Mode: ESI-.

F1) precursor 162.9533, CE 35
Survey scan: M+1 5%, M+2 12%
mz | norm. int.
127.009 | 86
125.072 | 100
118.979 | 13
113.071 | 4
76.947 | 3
Tentative composition C6H3Cl2O-. What was isolated is the M+2 isotope of that ion. Eluted at 44.2 min.

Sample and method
Listed for the study as a whole: Jatropha curcas, blank sample
MS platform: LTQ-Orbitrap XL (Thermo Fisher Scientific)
Sample: tissue: fruit; isolate: KDRI2022_SE15_JC0002; organism: Jatropha curcas; dev stage: stage 2
Project: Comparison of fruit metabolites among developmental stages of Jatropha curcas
